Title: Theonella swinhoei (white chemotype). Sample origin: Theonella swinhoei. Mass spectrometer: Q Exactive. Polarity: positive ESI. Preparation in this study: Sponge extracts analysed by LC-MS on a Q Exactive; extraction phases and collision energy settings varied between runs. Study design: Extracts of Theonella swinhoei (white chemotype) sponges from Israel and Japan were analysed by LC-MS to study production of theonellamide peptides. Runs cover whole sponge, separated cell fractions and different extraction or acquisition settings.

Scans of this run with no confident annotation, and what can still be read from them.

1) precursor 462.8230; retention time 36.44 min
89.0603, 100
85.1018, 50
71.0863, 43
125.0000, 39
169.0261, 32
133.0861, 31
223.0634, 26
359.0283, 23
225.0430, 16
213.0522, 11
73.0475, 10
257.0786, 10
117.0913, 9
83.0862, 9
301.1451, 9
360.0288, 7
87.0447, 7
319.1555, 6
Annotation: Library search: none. No confident formula. Fragments with one fitting formula: 117.0913 C6H13O2+, 89.0603 C4H9O2+, 87.0447 C4H7O2+, 85.1018 C6H13+, 83.0862 C6H11+, 71.0863 C5H11+. Possible markers: 89.0603 (polyethylene glycol unit).

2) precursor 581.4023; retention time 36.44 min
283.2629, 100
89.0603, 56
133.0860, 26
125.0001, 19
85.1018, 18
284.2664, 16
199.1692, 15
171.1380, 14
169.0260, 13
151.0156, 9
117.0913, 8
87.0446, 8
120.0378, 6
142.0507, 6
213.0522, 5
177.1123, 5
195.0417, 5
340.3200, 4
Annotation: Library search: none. No confident formula. Fragments with one fitting formula: 142.0507 C6H8NO3+, 117.0913 C6H13O2+, 89.0603 C4H9O2+, 87.0446 C4H7O2+, 85.1018 C6H13+. Possible markers: 89.0603 (polyethylene glycol unit).

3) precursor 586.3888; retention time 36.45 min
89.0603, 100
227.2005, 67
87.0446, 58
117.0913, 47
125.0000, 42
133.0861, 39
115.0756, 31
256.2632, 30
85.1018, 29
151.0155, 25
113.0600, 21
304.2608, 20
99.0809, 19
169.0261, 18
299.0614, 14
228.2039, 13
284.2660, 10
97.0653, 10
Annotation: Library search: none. No confident formula. Fragments with one fitting formula: 117.0913 C6H13O2+, 115.0756 C6H11O2+, 113.0600 C6H9O2+, 99.0809 C6H11O+, 97.0653 C6H9O+, 89.0603 C4H9O2+, 87.0446 C4H7O2+, 85.1018 C6H13+. Possible markers: 89.0603 (polyethylene glycol unit).

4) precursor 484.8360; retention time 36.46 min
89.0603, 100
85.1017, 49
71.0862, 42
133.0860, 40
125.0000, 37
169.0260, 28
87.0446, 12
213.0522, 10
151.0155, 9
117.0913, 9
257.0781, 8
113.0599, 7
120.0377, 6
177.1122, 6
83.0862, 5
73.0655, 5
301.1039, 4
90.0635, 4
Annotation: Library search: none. No confident formula. Fragments with one fitting formula: 117.0913 C6H13O2+, 113.0599 C6H9O2+, 89.0603 C4H9O2+, 87.0446 C4H7O2+, 85.1017 C6H13+, 83.0862 C6H11+, 73.0655 C4H9O+, 71.0862 C5H11+. Possible markers: 89.0603 (polyethylene glycol unit).

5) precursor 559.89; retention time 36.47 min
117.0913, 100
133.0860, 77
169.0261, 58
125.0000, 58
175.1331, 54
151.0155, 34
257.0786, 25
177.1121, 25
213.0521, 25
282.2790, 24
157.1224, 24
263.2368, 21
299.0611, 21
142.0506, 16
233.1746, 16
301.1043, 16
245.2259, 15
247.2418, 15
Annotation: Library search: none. No confident formula. Fragments with one fitting formula: 142.0506 C6H8NO3+, 117.0913 C6H13O2+.

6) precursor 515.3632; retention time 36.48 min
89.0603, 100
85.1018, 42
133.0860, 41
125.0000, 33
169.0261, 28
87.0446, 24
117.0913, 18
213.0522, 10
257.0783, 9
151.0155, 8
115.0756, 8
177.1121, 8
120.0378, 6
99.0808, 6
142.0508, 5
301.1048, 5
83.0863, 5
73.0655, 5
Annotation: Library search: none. No confident formula. Fragments with one fitting formula: 142.0508 C6H8NO3+, 117.0913 C6H13O2+, 115.0756 C6H11O2+, 99.0808 C6H11O+, 89.0603 C4H9O2+, 87.0446 C4H7O2+, 85.1018 C6H13+, 83.0863 C6H11+. Possible markers: 89.0603 (polyethylene glycol unit).

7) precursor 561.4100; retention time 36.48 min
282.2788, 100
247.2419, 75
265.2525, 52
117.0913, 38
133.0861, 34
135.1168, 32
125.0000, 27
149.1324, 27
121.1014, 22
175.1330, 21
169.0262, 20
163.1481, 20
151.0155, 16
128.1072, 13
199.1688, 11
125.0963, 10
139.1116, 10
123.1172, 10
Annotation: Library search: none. No confident formula. Fragments with one fitting formula: 128.1072 C7H14NO+, 123.1172 C9H15+, 121.1014 C9H13+, 117.0913 C6H13O2+.

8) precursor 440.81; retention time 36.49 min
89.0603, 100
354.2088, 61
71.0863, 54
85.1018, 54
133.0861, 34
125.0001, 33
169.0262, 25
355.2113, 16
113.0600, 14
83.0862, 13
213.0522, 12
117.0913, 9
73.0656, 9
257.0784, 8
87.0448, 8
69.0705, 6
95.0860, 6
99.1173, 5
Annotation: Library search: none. No confident formula. Fragments with one fitting formula: 117.0913 C6H13O2+, 113.0600 C6H9O2+, 99.1173 C7H15+, 95.0860 C7H11+, 89.0603 C4H9O2+, 87.0448 C4H7O2+, 85.1018 C6H13+, 83.0862 C6H11+, 73.0656 C4H9O+, 71.0863 C5H11+, 69.0705 C5H9+. Possible markers: 89.0603 (polyethylene glycol unit).

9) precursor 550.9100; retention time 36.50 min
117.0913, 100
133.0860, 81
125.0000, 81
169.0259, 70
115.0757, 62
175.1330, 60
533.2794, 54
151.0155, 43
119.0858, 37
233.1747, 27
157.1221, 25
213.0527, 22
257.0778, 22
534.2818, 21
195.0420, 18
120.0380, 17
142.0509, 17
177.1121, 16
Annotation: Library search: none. No confident formula. Fragments with one fitting formula: 142.0509 C6H8NO3+, 119.0858 C9H11+, 117.0913 C6H13O2+, 115.0757 C6H11O2+.

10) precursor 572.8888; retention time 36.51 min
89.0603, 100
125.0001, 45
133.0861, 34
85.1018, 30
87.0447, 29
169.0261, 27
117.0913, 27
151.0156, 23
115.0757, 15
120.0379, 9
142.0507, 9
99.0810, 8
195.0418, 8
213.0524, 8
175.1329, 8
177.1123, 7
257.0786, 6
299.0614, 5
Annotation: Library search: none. No confident formula. Fragments with one fitting formula: 142.0507 C6H8NO3+, 117.0913 C6H13O2+, 115.0757 C6H11O2+, 99.0810 C6H11O+, 89.0603 C4H9O2+, 87.0447 C4H7O2+, 85.1018 C6H13+. Possible markers: 89.0603 (polyethylene glycol unit).

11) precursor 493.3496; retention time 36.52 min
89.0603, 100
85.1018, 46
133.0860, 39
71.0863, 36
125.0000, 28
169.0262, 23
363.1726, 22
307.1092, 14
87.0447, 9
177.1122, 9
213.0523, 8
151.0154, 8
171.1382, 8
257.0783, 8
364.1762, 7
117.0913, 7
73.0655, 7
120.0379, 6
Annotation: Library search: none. No confident formula. Fragments with one fitting formula: 117.0913 C6H13O2+, 89.0603 C4H9O2+, 87.0447 C4H7O2+, 85.1018 C6H13+, 73.0655 C4H9O+, 71.0863 C5H11+. Possible markers: 89.0603 (polyethylene glycol unit).

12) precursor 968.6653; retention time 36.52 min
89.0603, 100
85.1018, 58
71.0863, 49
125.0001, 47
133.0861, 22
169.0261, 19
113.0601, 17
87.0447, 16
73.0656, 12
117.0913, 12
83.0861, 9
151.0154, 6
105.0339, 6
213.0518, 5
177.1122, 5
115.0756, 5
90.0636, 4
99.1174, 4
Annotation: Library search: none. No confident formula. Fragments with one fitting formula: 117.0913 C6H13O2+, 113.0601 C6H9O2+, 89.0603 C4H9O2+, 87.0447 C4H7O2+, 85.1018 C6H13+, 83.0861 C6H11+, 73.0656 C4H9O+, 71.0863 C5H11+. Possible markers: 89.0603 (polyethylene glycol unit).

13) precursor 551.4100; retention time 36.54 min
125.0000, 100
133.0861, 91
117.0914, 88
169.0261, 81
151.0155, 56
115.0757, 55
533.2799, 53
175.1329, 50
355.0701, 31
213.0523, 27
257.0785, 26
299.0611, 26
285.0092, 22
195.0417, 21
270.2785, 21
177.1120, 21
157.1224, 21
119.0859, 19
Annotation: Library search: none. No confident formula. Fragments with one fitting formula: 119.0859 C9H11+, 117.0914 C6H13O2+, 115.0757 C6H11O2+.

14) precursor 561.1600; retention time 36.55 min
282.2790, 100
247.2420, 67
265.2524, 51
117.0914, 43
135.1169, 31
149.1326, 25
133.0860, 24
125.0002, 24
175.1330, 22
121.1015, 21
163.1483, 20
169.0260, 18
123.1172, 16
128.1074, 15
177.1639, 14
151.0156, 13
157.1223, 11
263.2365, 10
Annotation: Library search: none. No confident formula. Fragments with one fitting formula: 135.1169 C10H15+, 128.1074 C7H14NO+, 123.1172 C9H15+, 121.1015 C9H13+, 117.0914 C6H13O2+.

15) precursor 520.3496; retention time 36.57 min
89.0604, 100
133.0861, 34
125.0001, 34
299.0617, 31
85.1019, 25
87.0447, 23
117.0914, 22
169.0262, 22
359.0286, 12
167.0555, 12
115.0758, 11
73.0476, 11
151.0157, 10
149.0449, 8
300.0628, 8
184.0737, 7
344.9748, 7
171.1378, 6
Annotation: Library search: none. No confident formula. Fragments with one fitting formula: 117.0914 C6H13O2+, 115.0758 C6H11O2+, 89.0604 C4H9O2+, 87.0447 C4H7O2+, 85.1019 C6H13+. Possible markers: 89.0604 (polyethylene glycol unit).

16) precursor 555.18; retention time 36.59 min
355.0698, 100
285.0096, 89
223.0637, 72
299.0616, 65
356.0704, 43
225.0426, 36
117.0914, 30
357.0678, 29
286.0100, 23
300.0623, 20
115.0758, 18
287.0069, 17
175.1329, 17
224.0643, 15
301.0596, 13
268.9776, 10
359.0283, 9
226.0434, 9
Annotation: Likely siloxane background ion. Confidence 0.95.

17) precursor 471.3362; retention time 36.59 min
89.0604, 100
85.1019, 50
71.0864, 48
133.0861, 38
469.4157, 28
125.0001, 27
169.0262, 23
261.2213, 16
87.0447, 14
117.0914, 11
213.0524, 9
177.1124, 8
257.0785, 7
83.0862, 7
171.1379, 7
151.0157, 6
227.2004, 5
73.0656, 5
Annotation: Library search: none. No confident formula. Fragments with one fitting formula: 117.0914 C6H13O2+, 89.0604 C4H9O2+, 87.0447 C4H7O2+, 85.1019 C6H13+, 83.0862 C6H11+, 73.0656 C4H9O+, 71.0864 C5H11+. Possible markers: 89.0604 (polyethylene glycol unit).

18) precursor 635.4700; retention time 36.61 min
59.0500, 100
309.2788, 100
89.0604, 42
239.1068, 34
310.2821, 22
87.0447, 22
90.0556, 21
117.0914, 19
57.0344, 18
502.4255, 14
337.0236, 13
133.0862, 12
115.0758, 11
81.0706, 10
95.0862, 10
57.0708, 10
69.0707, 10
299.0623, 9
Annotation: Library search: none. No confident formula. Fragments with one fitting formula: 117.0914 C6H13O2+, 115.0758 C6H11O2+, 95.0862 C7H11+, 90.0556 C3H8NO2+, 89.0604 C4H9O2+, 87.0447 C4H7O2+, 81.0706 C6H9+, 69.0707 C5H9+, 59.0500 C3H7O+. Possible markers: 89.0604 (polyethylene glycol unit).

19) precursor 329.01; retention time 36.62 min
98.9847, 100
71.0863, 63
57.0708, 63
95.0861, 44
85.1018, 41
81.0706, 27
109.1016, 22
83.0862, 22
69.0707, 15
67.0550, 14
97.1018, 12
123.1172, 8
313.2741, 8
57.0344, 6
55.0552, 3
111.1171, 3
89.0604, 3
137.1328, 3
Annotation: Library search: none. No confident formula. Fragments with one fitting formula: 123.1172 C9H15+, 109.1016 C8H13+, 97.1018 C7H13+, 95.0861 C7H11+, 85.1018 C6H13+, 83.0862 C6H11+, 81.0706 C6H9+, 71.0863 C5H11+, 69.0707 C5H9+, 67.0550 C5H7+, 57.0708 C4H9+, 57.0344 C3H5O+.

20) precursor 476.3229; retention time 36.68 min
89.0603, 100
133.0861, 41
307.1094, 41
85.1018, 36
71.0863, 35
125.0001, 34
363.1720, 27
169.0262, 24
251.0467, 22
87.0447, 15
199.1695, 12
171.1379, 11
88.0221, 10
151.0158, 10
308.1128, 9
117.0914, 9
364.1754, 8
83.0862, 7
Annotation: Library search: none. No confident formula. Fragments with one fitting formula: 117.0914 C6H13O2+, 89.0603 C4H9O2+, 87.0447 C4H7O2+, 85.1018 C6H13+, 83.0862 C6H11+, 71.0863 C5H11+. Possible markers: 89.0603 (polyethylene glycol unit).

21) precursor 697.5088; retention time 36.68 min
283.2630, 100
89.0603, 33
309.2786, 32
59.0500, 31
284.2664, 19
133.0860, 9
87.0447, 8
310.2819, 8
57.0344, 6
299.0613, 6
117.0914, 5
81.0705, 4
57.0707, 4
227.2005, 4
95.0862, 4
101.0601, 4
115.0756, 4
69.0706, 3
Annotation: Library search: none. No confident formula. Fragments with one fitting formula: 117.0914 C6H13O2+, 89.0603 C4H9O2+, 87.0447 C4H7O2+, 59.0500 C3H7O+. Possible markers: 89.0603 (polyethylene glycol unit).

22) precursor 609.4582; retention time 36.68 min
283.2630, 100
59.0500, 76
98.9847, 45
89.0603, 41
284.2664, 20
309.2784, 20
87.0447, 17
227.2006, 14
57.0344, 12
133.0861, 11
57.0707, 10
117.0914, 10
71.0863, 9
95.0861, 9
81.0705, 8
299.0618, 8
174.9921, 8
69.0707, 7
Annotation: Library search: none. No confident formula. Fragments with one fitting formula: 117.0914 C6H13O2+, 95.0861 C7H11+, 89.0603 C4H9O2+, 87.0447 C4H7O2+, 81.0705 C6H9+, 71.0863 C5H11+, 69.0707 C5H9+, 59.0500 C3H7O+, 57.0707 C4H9+, 57.0344 C3H5O+. Possible markers: 89.0603 (polyethylene glycol unit).

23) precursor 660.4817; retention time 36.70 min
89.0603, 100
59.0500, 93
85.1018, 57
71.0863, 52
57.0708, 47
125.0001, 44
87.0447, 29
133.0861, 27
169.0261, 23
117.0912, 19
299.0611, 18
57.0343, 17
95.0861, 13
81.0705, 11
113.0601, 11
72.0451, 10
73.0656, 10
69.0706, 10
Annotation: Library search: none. No confident formula. Fragments with one fitting formula: 117.0912 C6H13O2+, 113.0601 C6H9O2+, 95.0861 C7H11+, 89.0603 C4H9O2+, 87.0447 C4H7O2+, 85.1018 C6H13+, 81.0705 C6H9+, 73.0656 C4H9O+, 72.0451 C3H6NO+, 71.0863 C5H11+, 69.0706 C5H9+, 59.0500 C3H7O+, 57.0708 C4H9+, 57.0343 C3H5O+. Possible markers: 89.0603 (polyethylene glycol unit).

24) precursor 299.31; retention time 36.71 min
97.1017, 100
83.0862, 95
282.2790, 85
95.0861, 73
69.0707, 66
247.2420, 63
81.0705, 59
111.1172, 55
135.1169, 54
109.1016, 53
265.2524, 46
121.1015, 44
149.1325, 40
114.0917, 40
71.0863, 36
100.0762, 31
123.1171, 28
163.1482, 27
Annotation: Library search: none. No confident formula. Fragments with one fitting formula: 97.1017 C7H13+, 95.0861 C7H11+, 83.0862 C6H11+, 81.0705 C6H9+, 71.0863 C5H11+, 69.0707 C5H9+.

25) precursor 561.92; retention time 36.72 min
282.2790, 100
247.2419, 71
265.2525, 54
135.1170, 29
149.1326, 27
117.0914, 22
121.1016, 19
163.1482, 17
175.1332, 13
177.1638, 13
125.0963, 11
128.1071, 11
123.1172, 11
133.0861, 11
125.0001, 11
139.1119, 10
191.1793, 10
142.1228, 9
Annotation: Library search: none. No confident formula. Fragments with one fitting formula: 135.1170 C10H15+, 125.0963 C8H13O+, 123.1172 C9H15+, 121.1016 C9H13+, 117.0914 C6H13O2+.
